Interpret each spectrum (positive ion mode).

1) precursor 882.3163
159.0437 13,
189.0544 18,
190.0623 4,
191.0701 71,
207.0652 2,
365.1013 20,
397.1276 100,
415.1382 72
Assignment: Tentative composition C44H52NO18+. Another ion of the same compound would help confirm this. Confidence 0.73. Observed at 254 s.
Peaks:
415.1382 C22H23O8+
397.1276 C22H21O7+
365.1013 C21H17O6+
191.0701 C11H11O3+
189.0544 C11H9O3+
159.0437 C10H7O2+

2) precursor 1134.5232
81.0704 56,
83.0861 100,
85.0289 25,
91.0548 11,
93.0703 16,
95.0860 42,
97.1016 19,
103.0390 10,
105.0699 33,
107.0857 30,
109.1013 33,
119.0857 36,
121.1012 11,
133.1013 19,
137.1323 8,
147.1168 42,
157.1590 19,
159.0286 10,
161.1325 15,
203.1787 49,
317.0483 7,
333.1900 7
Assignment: By mass alone: 161.1325 C12H17+, 157.1590 C10H21O+, 147.1168 C11H15+, 137.1323 C10H17+, 133.1013 C10H13+, 121.1012 C9H13+, 119.0857 C9H11+, 109.1013 C8H13+, 107.0857 C8H11+, 105.0699 C8H9+, 103.0390 C4H7O3+, 97.1016 C7H13+, 95.0860 C7H11+, 93.0703 C7H9+, 91.0548 C7H7+, 85.0289 C4H5O2+, 83.0861 C6H11+, 81.0704 C6H9+. No formula scored well. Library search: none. Observed at 251 s.

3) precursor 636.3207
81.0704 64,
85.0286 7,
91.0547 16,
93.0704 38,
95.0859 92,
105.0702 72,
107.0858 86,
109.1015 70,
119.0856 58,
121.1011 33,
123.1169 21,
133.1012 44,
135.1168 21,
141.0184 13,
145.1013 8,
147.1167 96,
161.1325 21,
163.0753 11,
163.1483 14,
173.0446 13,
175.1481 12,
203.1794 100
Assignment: Likely formula C29H46O14 ([M+NH4]+, ion C29H50NO14+). Confidence 0.78. Observed at 251 s.
Peaks:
203.1794 C15H23+
175.1481 C13H19+
173.0446 C7H9O5+
163.1483 C12H19+
163.0753 C10H11O2+
161.1325 C12H17+
147.1167 C11H15+
145.1013 C11H13+
141.0184 C6H5O4+
135.1168 C10H15+
133.1012 C10H13+
123.1169 C9H15+
121.1011 C9H13+
119.0856 C9H11+
109.1015 C8H13+
107.0858 C8H11+
105.0702 C8H9+
95.0859 C7H11+
93.0704 C7H9+
91.0547 C7H7+
85.0286 C4H5O2+
81.0704 C6H9+

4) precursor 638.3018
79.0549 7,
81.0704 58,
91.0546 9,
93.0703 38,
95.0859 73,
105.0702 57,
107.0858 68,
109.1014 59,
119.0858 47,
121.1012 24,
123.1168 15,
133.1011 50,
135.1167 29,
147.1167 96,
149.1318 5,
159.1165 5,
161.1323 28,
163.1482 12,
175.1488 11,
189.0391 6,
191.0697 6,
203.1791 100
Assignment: Likely formula C28H44O15 ([M+NH4]+, ion C28H48NO15+). Confidence 0.74. Observed at 254 s.
Peaks:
203.1791 C15H23+
191.0697 C11H11O3+
189.0391 C7H9O6+
175.1488 C13H19+
163.1482 C12H19+
161.1323 C12H17+
159.1165 C12H15+
149.1318 C11H17+
147.1167 C11H15+
135.1167 C10H15+
133.1011 C10H13+
123.1168 C9H15+
121.1012 C9H13+
119.0858 C9H11+
109.1014 C8H13+
107.0858 C8H11+
105.0702 C8H9+
95.0859 C7H11+
93.0703 C7H9+
91.0546 C7H7+
81.0704 C6H9+
79.0549 C6H7+

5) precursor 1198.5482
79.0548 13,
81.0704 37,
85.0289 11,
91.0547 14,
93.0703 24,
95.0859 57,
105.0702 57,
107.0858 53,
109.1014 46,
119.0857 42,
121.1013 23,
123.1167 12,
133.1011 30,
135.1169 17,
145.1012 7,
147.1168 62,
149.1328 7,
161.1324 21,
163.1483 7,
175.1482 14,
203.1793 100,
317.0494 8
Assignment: By mass alone: 163.1483 C12H19+, 161.1324 C12H17+, 149.1328 C11H17+, 147.1168 C11H15+, 145.1012 C11H13+, 135.1169 C10H15+, 133.1011 C10H13+, 123.1167 C9H15+, 121.1013 C9H13+, 119.0857 C9H11+, 109.1014 C8H13+, 107.0858 C8H11+, 105.0702 C8H9+, 95.0859 C7H11+, 93.0703 C7H9+, 91.0547 C7H7+, 85.0289 C4H5O2+, 81.0704 C6H9+, 79.0548 C6H7+. No formula scored well. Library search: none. Observed at 256 s.

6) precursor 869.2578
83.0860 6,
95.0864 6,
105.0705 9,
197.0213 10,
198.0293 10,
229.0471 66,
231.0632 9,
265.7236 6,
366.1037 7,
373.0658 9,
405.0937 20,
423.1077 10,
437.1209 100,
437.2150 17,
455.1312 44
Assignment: By mass alone: 105.0705 C8H9+, 83.0860 C6H11+. No formula scored well. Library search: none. Observed at 250 s.

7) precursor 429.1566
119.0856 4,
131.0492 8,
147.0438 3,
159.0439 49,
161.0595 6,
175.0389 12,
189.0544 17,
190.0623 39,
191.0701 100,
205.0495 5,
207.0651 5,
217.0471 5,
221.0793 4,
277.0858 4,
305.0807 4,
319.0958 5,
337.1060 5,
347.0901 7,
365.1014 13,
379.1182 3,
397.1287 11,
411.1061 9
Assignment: Reads as calcium adduct ion (CaC16H34O8Cl+). Confidence 0.55. Observed at 248 s.

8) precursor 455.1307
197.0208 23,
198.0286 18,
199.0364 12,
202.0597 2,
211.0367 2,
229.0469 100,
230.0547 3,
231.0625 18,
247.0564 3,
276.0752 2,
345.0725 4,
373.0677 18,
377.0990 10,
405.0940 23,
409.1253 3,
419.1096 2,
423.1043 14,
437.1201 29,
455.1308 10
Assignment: Tentative composition C22H24NaO9+. Confidence 0.66. Observed at 259 s.
Peaks:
455.1308 C22H24NaO9+ (precursor)
437.1201 C22H22NaO8+
423.1043 C21H20NaO8+
377.0990 C20H18NaO6+
231.0625 C11H12NaO4+
229.0469 C11H10NaO4+
199.0364 C10H8NaO3+
198.0286 C10H7NaO3+•
197.0208 C10H6NaO3+

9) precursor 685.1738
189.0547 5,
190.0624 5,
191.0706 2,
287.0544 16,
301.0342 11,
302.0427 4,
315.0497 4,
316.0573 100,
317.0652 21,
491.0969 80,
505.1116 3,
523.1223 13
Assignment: Precursor loses C6H10O5 to 523.1223. Candidate ion formulas, none certain: C31H34NaO16+ (score 0.31, explains 94%). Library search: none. Observed at 255 s.

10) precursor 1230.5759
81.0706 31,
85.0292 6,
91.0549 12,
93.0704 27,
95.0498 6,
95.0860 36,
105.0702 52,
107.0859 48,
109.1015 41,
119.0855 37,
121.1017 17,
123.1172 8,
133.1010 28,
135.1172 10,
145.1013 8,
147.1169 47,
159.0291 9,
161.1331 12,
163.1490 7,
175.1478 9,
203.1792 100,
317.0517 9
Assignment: By mass alone: 161.1331 C12H17+, 159.0291 C6H7O5+, 147.1169 C11H15+, 145.1013 C11H13+, 135.1172 C10H15+, 133.1010 C10H13+, 123.1172 C9H15+, 121.1017 C9H13+, 119.0855 C9H11+, 109.1015 C8H13+, 107.0859 C8H11+, 105.0702 C8H9+, 95.0860 C7H11+, 93.0704 C7H9+. No formula scored well. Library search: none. Observed at 260 s.

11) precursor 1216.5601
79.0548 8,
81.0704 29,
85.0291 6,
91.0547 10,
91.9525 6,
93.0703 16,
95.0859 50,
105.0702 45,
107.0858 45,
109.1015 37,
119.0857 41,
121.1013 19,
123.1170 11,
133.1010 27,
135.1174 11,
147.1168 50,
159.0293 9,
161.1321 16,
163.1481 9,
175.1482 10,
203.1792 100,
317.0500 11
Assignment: By mass alone: 163.1481 C12H19+, 159.0293 C6H7O5+, 147.1168 C11H15+, 135.1174 C10H15+, 133.1010 C10H13+, 123.1170 C9H15+, 121.1013 C9H13+, 119.0857 C9H11+, 109.1015 C8H13+, 107.0858 C8H11+, 105.0702 C8H9+, 95.0859 C7H11+, 93.0703 C7H9+, 91.0547 C7H7+, 81.0704 C6H9+, 79.0548 C6H7+. No formula scored well. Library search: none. Observed at 260 s.

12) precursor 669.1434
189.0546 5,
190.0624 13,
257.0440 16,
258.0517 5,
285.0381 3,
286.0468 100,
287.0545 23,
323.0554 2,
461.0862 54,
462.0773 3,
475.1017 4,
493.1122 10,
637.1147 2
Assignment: Precursor loses C6H8O6 to 493.1122. Candidate ion formulas, none certain: C32H29O16+ (score 0.88, explains 89%). Top candidate: [M+H]+ of C32H28O16. Under C32H29O16+: fragments: 493.1122 C26H21O10+, 461.0862 C25H17O9+, 287.0545 C15H11O6+, 257.0440 C14H9O5+, 189.0546 C11H9O3+. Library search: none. Observed at 258 s.

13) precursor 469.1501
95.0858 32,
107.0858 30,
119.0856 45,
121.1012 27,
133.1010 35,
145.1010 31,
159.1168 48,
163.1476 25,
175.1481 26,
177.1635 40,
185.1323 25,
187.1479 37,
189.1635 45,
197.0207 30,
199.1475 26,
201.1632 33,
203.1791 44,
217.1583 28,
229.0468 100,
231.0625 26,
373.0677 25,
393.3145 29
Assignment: By mass alone: 159.1168 C12H15+, 145.1010 C11H13+, 133.1010 C10H13+, 121.1012 C9H13+, 119.0856 C9H11+, 107.0858 C8H11+, 95.0858 C7H11+. No formula scored well. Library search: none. Observed at 249 s.

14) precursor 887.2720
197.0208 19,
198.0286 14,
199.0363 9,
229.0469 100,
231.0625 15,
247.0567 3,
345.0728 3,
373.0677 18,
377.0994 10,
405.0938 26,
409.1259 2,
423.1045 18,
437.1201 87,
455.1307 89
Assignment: Tentative composition C44H48NaO18+. Confidence 0.70. Observed at 250 s.
Peaks:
455.1307 C22H24NaO9+
437.1201 C22H22NaO8+
423.1045 C21H20NaO8+
405.0938 C21H18NaO7+
377.0994 C20H18NaO6+
373.0677 C20H14NaO6+
231.0625 C11H12NaO4+
229.0469 C11H10NaO4+
199.0363 C10H8NaO3+
198.0286 C10H7NaO3+•
197.0208 C10H6NaO3+

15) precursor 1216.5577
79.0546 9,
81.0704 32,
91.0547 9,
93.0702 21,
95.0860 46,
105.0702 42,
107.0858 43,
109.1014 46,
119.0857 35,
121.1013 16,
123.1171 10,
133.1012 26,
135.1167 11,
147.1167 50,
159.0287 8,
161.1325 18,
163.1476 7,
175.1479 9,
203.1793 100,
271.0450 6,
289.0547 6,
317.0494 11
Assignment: By mass alone: 161.1325 C12H17+, 147.1167 C11H15+, 135.1167 C10H15+, 133.1012 C10H13+, 123.1171 C9H15+, 121.1013 C9H13+, 119.0857 C9H11+, 109.1014 C8H13+, 107.0858 C8H11+, 105.0702 C8H9+, 95.0860 C7H11+, 93.0702 C7H9+, 91.0547 C7H7+, 81.0704 C6H9+, 79.0546 C6H7+. No formula scored well. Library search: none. Observed at 258 s.

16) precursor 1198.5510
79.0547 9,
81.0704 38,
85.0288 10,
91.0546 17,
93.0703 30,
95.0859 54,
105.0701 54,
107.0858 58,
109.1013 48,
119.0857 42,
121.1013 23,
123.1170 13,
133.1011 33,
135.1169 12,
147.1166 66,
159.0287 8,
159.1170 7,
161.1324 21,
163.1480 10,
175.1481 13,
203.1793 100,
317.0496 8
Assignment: By mass alone: 163.1480 C12H19+, 161.1324 C12H17+, 159.1170 C12H15+, 147.1166 C11H15+, 135.1169 C10H15+, 133.1011 C10H13+, 123.1170 C9H15+, 121.1013 C9H13+, 119.0857 C9H11+, 109.1013 C8H13+, 107.0858 C8H11+, 105.0701 C8H9+, 95.0859 C7H11+, 93.0703 C7H9+, 91.0546 C7H7+, 85.0288 C4H5O2+, 81.0704 C6H9+, 79.0547 C6H7+. No formula scored well. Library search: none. Observed at 257 s.

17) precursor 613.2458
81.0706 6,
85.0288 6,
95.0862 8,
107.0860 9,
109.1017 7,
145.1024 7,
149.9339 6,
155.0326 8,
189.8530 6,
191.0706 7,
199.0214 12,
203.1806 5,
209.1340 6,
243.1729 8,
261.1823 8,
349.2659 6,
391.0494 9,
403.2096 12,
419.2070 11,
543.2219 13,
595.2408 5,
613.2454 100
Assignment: Tentative composition C27H42NaO14+. Confidence 0.81. Observed at 258 s.
Peaks:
613.2454 C27H42NaO14+ (precursor)
419.2070 C23H31O7+
403.2096 C21H32NaO6+
391.0494 C12H16NaO13+
261.1823 C15H26NaO2+
243.1729 C15H24NaO+
199.0214 C6H8NaO6+
191.0706 C11H11O3+
109.1017 C8H13+
107.0860 C8H11+
95.0862 C7H11+
85.0288 C4H5O2+
81.0706 C6H9+

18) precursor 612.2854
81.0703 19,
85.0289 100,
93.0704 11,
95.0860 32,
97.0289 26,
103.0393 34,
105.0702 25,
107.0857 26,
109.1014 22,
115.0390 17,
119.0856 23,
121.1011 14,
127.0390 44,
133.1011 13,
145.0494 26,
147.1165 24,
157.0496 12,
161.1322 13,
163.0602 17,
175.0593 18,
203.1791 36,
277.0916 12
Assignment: Tentative composition C26H46NO15+. Confidence 0.55. Observed at 252 s.
Peaks:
277.0916 C11H17O8+
203.1791 C15H23+
175.0593 C7H11O5+
163.0602 C6H11O5+
161.1322 C12H17+
157.0496 C7H9O4+
147.1165 C11H15+
145.0494 C6H9O4+
133.1011 C10H13+
127.0390 C6H7O3+
121.1011 C9H13+
119.0856 C9H11+
115.0390 C5H7O3+
109.1014 C8H13+
107.0857 C8H11+
105.0702 C8H9+
103.0393 C4H7O3+
97.0289 C5H5O2+
95.0860 C7H11+
93.0704 C7H9+
85.0289 C4H5O2+
81.0703 C6H9+

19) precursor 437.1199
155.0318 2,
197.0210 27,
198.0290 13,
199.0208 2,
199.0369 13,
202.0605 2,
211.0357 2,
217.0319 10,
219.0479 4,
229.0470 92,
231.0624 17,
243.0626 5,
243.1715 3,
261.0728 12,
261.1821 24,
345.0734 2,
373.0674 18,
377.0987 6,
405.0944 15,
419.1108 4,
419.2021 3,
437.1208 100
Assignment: Likely formula C22H22O8 ([M+Na]+, ion C22H22NaO8+). Confidence 0.89. Observed at 250 s.
Peaks:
437.1208 C22H22NaO8+ (precursor)
419.1108 C22H20NaO7+
405.0944 C21H18NaO7+
377.0987 C20H18NaO6+
261.0728 C12H14NaO5+
243.0626 C12H12NaO4+
231.0624 C11H12NaO4+
229.0470 C11H10NaO4+
217.0319 C6H10NaO7+
199.0369 C10H8NaO3+
198.0290 C10H7NaO3+•
197.0210 C10H6NaO3+

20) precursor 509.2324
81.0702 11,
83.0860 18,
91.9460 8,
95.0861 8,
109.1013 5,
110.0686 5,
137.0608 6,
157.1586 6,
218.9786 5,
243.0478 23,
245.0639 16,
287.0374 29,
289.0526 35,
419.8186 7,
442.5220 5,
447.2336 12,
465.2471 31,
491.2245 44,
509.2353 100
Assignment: By mass alone: 157.1586 C10H21O+, 109.1013 C8H13+, 95.0861 C7H11+, 83.0860 C6H11+, 81.0702 C6H9+. No formula scored well. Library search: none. Observed at 256 s.

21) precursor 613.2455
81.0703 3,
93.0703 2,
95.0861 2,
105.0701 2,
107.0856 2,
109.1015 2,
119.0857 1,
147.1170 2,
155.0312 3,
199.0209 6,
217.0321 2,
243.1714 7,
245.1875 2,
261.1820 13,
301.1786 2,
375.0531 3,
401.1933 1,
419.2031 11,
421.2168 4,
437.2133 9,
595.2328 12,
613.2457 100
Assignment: Likely formula C27H42O14 ([M+Na]+, ion C27H42NaO14+). Confidence 0.76. Observed at 248 s.
Peaks:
613.2457 C27H42NaO14+ (precursor)
419.2031 C21H32NaO7+
401.1933 C21H30NaO6+
375.0531 C12H16NaO12+
301.1786 C17H26NaO3+
261.1820 C15H26NaO2+
245.1875 C15H26NaO+
243.1714 C15H24NaO+
217.0321 C6H10NaO7+
199.0209 C6H8NaO6+
155.0312 C5H8NaO4+
147.1170 C11H15+
119.0857 C9H11+
109.1015 C8H13+
107.0856 C8H11+
105.0701 C8H9+
95.0861 C7H11+
93.0703 C7H9+
81.0703 C6H9+

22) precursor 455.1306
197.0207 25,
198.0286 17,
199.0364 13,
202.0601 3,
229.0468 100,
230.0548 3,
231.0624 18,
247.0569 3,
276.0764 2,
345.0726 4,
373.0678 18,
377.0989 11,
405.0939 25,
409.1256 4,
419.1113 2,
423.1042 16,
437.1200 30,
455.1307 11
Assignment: Tentative composition C22H24NaO9+. Confidence 0.66. Observed at 253 s.
Peaks:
455.1307 C22H24NaO9+ (precursor)
437.1200 C22H22NaO8+
423.1042 C21H20NaO8+
409.1256 C21H22NaO7+
377.0989 C20H18NaO6+
231.0624 C11H12NaO4+
229.0468 C11H10NaO4+
199.0364 C10H8NaO3+
198.0286 C10H7NaO3+•
197.0207 C10H6NaO3+

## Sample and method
Organism or sample type: Stachytarpheta cayennensis
Acquired on: Q Exactive
Latitude and longitude as deposited: 21.59 N, 157.96 W
Material: plant
Extract: methanol-water (4:1)
Method: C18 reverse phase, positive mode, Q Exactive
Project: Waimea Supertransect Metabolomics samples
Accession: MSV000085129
